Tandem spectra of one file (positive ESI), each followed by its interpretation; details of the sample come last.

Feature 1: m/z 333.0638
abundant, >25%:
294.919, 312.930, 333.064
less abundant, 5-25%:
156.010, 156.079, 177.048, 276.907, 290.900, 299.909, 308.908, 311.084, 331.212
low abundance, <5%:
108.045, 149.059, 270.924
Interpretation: Ion formula C12H14N4NaO4S+; adduct and structure open. Another ion of the same compound would help confirm this. Much of the strong signal is not assigned to this ion. It comes off at 3.9 min.

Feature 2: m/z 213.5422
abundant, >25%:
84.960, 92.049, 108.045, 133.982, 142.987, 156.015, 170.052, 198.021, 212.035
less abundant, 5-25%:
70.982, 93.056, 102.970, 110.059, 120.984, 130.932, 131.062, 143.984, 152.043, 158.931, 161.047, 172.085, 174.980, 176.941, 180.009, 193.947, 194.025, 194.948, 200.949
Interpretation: Formula: undetermined. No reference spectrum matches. It comes off at 3.9 min.

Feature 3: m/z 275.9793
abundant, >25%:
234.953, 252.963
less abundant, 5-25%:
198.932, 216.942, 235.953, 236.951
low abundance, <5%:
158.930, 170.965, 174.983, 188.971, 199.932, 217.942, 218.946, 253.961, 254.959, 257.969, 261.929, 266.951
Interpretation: Likely inorganic or metal-containing ion. It comes off at 3.9 min.

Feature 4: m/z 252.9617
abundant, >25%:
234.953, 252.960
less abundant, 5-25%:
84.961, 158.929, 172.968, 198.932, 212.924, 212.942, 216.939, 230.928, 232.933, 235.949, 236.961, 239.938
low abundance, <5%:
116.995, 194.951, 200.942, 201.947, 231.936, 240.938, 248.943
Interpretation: Likely inorganic or metal-containing ion. It comes off at 3.9 min.

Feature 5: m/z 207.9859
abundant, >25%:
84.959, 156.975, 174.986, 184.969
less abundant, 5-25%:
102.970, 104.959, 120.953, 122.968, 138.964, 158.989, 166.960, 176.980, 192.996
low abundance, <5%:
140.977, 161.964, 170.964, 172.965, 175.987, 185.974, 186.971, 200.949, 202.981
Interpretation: Likely inorganic or metal-containing ion. It comes off at 4.0 min.

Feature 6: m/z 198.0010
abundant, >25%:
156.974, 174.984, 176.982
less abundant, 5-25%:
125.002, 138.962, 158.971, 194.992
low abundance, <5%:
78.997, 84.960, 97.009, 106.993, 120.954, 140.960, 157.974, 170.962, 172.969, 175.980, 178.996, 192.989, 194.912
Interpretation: Likely inorganic or metal-containing ion. It comes off at 4.1 min.

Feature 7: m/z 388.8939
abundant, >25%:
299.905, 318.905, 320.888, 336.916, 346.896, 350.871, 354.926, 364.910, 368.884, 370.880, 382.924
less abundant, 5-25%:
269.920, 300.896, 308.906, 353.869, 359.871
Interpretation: Likely inorganic or metal-containing ion. A better scan would help confirm this. It comes off at 4.2 min.

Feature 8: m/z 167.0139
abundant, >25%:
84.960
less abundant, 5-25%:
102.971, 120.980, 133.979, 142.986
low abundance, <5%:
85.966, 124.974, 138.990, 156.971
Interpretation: Likely inorganic or metal-containing ion. It comes off at 4.2 min.

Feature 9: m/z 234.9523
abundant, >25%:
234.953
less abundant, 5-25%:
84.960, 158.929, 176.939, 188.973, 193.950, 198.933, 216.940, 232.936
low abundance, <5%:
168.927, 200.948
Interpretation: Likely inorganic or metal-containing ion. It comes off at 4.2 min.

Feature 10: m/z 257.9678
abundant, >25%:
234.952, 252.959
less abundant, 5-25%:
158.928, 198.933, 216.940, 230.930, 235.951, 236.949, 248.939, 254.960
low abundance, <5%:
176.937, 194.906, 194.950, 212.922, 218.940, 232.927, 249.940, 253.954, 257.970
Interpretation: Likely inorganic or metal-containing ion. It comes off at 4.2 min.

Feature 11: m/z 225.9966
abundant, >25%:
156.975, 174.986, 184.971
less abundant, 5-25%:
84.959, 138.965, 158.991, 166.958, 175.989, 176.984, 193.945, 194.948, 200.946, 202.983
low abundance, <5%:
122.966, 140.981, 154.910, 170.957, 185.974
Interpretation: Likely inorganic or metal-containing ion. It comes off at 4.3 min.

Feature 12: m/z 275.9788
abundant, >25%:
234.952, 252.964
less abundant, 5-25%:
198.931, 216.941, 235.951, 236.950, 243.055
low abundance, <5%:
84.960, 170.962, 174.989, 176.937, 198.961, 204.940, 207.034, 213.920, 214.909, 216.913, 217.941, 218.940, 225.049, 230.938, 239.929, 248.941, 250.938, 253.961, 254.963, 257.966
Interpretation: Likely inorganic or metal-containing ion. It comes off at 4.4 min.

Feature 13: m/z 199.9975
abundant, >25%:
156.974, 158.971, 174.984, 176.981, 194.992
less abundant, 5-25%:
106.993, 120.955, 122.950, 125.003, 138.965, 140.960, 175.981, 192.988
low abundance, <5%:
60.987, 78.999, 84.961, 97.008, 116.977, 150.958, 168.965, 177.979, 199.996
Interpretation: Likely inorganic or metal-containing ion. It comes off at 4.5 min.

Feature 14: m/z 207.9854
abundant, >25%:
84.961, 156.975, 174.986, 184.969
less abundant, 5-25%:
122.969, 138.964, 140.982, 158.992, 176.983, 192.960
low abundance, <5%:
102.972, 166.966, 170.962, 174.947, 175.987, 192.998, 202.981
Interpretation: Likely inorganic or metal-containing ion. It comes off at 4.5 min.

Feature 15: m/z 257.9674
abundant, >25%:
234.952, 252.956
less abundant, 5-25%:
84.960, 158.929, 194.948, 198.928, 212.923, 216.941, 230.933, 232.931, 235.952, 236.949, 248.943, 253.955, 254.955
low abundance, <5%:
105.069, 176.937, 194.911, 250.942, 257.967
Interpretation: Likely inorganic or metal-containing ion. It comes off at 4.8 min.

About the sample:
Source: Mus musculus
Mass spectrometer: impact
Preparation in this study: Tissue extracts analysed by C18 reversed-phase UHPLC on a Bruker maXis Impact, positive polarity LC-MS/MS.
Method: C18 RP-UHPLC positive maXis Impact
Treatment: Trichomonas colonization
Material: cervix
Keywords: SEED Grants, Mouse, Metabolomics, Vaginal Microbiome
